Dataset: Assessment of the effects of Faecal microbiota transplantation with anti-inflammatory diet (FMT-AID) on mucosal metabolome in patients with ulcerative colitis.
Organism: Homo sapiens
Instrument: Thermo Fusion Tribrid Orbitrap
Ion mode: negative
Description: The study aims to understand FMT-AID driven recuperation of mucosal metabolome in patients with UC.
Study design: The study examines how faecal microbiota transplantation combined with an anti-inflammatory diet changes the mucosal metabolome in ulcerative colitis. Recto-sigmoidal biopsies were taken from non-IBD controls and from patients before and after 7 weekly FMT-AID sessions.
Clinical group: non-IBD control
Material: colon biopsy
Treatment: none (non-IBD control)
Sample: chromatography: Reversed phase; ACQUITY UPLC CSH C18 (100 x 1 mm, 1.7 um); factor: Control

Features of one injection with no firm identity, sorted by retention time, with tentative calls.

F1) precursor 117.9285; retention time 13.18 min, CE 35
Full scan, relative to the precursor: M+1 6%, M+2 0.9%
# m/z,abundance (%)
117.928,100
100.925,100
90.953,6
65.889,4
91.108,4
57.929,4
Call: Reads as inorganic or metal-containing ion. Confidence 0.65.

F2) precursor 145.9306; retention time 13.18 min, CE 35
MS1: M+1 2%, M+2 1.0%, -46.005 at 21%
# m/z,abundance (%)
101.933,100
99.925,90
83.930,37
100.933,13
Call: Reads as inorganic or metal-containing ion. Confidence 0.80.

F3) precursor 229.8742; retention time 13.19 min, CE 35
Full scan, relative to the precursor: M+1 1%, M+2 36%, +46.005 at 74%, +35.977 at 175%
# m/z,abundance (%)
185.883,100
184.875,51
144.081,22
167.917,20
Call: Reads as inorganic or metal-containing ion. Confidence 0.80.

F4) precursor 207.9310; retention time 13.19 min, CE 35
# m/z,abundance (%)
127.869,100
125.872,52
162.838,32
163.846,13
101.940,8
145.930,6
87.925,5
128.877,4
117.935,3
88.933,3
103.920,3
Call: Reads as inorganic or metal-containing ion. Confidence 0.80. The spectrum may be mixed.

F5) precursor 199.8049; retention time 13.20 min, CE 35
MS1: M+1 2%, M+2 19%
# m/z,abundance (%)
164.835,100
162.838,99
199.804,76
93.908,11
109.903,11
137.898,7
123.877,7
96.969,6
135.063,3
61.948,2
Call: Reads as inorganic or metal-containing ion. Confidence 0.80.

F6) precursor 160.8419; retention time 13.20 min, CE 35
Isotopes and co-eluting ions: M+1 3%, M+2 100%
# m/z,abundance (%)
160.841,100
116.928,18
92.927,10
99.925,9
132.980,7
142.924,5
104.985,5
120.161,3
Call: Reads as inorganic or metal-containing ion. Confidence 0.80.

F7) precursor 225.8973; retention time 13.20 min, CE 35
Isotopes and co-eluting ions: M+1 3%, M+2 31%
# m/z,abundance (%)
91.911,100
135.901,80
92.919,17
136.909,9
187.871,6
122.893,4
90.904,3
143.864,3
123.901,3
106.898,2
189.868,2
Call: Reads as inorganic or metal-containing ion. Confidence 0.80.

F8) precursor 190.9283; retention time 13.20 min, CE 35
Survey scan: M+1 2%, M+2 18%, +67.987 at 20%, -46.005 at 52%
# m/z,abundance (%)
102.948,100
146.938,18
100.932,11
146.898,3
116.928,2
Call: Reads as inorganic or metal-containing ion. Confidence 0.80.
